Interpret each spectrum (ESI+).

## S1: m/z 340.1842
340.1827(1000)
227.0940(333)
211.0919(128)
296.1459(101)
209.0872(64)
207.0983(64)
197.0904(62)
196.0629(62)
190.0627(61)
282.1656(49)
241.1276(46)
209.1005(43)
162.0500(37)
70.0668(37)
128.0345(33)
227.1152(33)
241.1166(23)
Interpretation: Ion formula C14H27N3NaO5+; adduct and structure open. Another ion of the same compound would help confirm this. Observed at 6.0 min.

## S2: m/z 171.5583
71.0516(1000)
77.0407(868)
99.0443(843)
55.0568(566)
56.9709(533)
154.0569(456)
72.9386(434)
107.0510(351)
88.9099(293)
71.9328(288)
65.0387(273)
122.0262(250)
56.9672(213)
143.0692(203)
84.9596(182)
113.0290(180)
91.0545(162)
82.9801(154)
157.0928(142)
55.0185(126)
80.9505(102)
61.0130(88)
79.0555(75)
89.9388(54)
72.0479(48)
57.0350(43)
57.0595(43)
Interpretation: No confident formula. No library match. Observed at 6.0 min.

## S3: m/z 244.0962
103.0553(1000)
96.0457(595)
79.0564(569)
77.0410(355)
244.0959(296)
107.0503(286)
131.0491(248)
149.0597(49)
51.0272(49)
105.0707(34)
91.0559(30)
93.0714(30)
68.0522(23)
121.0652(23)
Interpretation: Ion formula C14H14NO3+; adduct and structure open. This scan alone may not settle the call. Observed at 6.0 min.
Fragment ions: m/z 244.0959 precursor | m/z 149.0597 C9H9O2+ (C5H5NO lost) | m/z 131.0491 C9H7O+ | m/z 107.0503 C7H7O+ | m/z 103.0553 C8H7+

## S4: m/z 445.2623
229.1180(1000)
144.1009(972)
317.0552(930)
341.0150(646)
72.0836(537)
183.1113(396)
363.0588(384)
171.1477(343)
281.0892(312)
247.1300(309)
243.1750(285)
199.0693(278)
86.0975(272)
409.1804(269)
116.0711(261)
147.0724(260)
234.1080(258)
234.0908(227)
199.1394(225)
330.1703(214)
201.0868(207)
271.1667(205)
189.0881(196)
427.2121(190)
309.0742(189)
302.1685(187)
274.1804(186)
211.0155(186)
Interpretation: Small ions: 116.0711 C5H10NO2+, 86.0975 C5H12N+. Commonly read as 86.0975 (leucine or isoleucine immonium), though other structures fit. No confident formula. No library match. Observed at 6.0 min.

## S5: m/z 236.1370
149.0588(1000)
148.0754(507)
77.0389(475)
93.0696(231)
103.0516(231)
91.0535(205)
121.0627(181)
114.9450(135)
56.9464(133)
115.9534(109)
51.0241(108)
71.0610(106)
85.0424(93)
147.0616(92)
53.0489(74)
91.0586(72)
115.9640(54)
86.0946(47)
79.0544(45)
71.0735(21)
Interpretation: Ion formula probably C12H18N3O2+. Observed at 6.0 min.
Fragment ions: m/z 148.0754 C9H10NO+ (C3H8N2O lost) | m/z 121.0627 C6H7N3+• | m/z 93.0696 C7H9+ | m/z 91.0535 C7H7+ | m/z 79.0544 C6H7+ | m/z 77.0389 C6H5+ | m/z 71.0610 C3H7N2+

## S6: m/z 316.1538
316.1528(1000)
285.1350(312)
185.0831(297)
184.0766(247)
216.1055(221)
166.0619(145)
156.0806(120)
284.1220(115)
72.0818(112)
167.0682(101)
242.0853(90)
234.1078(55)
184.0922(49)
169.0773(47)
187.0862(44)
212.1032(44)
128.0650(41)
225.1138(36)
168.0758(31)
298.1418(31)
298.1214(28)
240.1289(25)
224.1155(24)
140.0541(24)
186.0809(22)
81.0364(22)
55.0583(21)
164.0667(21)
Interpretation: Small ions: 156.0806 C11H10N+, 72.0818 C4H10N+. No confident formula. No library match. Observed at 6.0 min.

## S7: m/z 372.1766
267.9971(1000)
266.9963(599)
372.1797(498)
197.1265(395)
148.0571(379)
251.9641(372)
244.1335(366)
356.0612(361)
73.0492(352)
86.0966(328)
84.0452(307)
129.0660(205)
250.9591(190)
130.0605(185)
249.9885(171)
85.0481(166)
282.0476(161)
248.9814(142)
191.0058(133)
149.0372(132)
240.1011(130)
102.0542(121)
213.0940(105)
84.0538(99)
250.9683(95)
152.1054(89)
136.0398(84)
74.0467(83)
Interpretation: Small ions: 102.0542 C4H8NO2+, 86.0966 C5H12N+, 84.0452 C4H6NO+. Commonly read as 86.0966 (leucine or isoleucine immonium), 84.0452 (glutamate or glutamine fragment), though other structures fit. No confident formula. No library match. Observed at 6.0 min.

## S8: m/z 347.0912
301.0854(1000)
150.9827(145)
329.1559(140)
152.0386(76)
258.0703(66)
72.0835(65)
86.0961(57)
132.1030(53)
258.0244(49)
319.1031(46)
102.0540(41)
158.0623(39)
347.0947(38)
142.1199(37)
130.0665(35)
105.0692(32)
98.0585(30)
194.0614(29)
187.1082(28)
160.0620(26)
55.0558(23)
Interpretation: Losses from the precursor: CH2O2 to 301.0854. Small ions: 132.1030 C6H14NO2+, 86.0961 C5H12N+. No confident formula. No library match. Observed at 6.0 min.

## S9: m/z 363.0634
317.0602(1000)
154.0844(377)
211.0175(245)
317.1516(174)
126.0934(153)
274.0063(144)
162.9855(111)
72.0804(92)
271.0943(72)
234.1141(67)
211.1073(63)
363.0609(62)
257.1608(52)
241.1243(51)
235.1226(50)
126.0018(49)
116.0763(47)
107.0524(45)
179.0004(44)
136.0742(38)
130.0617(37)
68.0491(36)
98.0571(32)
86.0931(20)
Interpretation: Losses from the precursor: CH2O2 to 317.0602. Small ions: 72.0804 C4H10N+. No confident formula. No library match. Observed at 6.0 min.

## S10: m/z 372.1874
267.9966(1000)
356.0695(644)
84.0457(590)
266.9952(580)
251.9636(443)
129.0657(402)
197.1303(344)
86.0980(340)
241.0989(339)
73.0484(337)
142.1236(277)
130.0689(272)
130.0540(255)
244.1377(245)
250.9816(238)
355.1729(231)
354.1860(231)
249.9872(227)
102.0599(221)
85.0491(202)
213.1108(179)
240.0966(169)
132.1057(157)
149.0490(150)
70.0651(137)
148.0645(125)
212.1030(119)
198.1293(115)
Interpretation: Small ions: 142.1236 C8H16NO+, 129.0657 C5H9N2O2+, 70.0651 C4H8N+. No confident formula. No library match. Observed at 6.1 min.

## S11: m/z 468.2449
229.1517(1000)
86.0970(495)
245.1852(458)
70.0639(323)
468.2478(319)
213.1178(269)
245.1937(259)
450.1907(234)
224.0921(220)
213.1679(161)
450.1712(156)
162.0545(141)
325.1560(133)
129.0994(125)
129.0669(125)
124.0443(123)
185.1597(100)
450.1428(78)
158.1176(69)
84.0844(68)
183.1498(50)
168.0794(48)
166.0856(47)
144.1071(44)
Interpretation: Ion formula probably C21H34N5O7+. This scan alone may not settle the call. Observed at 6.1 min.

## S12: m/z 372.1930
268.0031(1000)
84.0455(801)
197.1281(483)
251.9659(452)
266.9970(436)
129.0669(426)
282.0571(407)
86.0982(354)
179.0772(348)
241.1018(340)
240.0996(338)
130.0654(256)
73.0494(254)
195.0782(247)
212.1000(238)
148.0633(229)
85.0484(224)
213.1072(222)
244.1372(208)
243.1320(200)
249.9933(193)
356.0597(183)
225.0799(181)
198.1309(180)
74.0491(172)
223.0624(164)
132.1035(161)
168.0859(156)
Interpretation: Small ions: 130.0654 C9H8N+, 84.0455 C4H6NO+. Commonly read as 130.0654 (indole methylene), 84.0455 (glutamate or glutamine fragment), though other structures fit. No confident formula. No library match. Observed at 6.1 min.

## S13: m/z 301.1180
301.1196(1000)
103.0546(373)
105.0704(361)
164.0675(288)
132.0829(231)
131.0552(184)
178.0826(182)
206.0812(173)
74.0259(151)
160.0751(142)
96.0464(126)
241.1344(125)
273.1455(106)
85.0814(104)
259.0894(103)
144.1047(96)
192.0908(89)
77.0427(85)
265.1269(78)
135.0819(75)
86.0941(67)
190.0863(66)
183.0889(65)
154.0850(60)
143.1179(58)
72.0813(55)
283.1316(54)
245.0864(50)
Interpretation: Ion formula probably C16H17N2O4+. Observed at 6.1 min.

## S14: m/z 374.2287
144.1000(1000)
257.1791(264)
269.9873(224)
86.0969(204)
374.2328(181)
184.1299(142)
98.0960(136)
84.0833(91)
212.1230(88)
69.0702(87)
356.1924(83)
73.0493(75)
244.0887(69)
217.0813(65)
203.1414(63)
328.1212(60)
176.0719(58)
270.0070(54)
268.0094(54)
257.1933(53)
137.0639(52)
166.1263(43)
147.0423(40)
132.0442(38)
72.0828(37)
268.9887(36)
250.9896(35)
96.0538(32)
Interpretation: Small ions: 98.0960 C6H12N+, 86.0969 C5H12N+, 69.0702 C5H9+. Commonly read as 86.0969 (leucine or isoleucine immonium), though other structures fit. No confident formula. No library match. Observed at 6.1 min.

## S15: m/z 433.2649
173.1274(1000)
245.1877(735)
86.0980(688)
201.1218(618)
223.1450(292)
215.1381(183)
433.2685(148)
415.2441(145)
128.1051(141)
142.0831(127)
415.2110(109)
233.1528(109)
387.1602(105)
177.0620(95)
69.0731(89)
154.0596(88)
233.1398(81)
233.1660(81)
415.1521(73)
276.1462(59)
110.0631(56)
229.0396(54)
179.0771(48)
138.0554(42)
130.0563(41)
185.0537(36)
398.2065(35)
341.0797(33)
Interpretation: C19H37N4O7+; most likely C19H36N4O7 as [M+H]+. No structure assigned. This scan alone may not settle the call. Observed at 6.1 min.
Fragment ions: m/z 433.2685 precursor | m/z 276.1462 C12H22NO6+ | m/z 245.1877 C12H25N2O3+ | m/z 233.1660 C14H21N2O+ | m/z 233.1528 C15H21O2+ | m/z 223.1450 C12H19N2O2+ | m/z 215.1381 C10H19N2O3+ | m/z 179.0771 C4H11N4O4+ | m/z 177.0620 C4H9N4O4+ | m/z 173.1274 C8H17N2O2+ | m/z 138.0554 C7H8NO2+

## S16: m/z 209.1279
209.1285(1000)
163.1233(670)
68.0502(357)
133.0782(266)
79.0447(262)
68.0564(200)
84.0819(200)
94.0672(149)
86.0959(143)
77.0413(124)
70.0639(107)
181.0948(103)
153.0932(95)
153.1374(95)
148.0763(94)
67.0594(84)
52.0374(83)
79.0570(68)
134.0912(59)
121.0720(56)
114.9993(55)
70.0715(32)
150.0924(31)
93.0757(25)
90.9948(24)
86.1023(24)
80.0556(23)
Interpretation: Ion formula C11H17N2O2+; adduct and structure open. Observed at 6.1 min.

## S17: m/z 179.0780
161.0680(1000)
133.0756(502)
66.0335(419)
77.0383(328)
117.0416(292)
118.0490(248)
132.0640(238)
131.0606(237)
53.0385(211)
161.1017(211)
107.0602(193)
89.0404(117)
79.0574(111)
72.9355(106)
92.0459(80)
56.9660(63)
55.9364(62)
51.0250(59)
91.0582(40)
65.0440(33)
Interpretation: Losses from the precursor: H2O to 161.0680. Small ions: 118.0490 C4H8NO3+, 66.0335 C4H4N+, 53.0385 C4H5+. No confident formula. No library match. Observed at 6.1 min.

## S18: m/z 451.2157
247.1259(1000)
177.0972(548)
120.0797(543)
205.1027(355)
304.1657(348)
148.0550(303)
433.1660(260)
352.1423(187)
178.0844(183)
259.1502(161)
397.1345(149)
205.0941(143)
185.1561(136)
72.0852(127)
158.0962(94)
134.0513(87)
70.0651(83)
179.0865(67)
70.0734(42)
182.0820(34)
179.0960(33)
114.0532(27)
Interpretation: Small ions: 158.0962 C11H12N+, 70.0651 C4H8N+. No confident formula. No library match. Observed at 6.1 min.

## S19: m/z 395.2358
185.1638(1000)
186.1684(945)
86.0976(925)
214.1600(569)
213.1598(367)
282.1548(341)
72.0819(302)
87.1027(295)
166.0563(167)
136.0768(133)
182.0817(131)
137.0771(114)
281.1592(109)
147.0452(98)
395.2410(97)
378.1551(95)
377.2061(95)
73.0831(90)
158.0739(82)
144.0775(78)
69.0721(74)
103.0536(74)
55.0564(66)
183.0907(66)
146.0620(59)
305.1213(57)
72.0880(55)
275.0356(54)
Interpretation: Tentatively Leu-Val-Tyr, CC(C)CC(N)C(=O)NC(C(=O)NC(Cc1ccc(O)cc1)C(=O)O)C(C)C or a related isomer (C20H31N3O5, [M+H]+). The selected precursor is its M+1 isotope peak. Observed at 6.1 min.

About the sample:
Source given for the study: vinegar
MS platform: Agilent 5977B,  TripleTOF5600
This injection: material: commercial vinegar
Data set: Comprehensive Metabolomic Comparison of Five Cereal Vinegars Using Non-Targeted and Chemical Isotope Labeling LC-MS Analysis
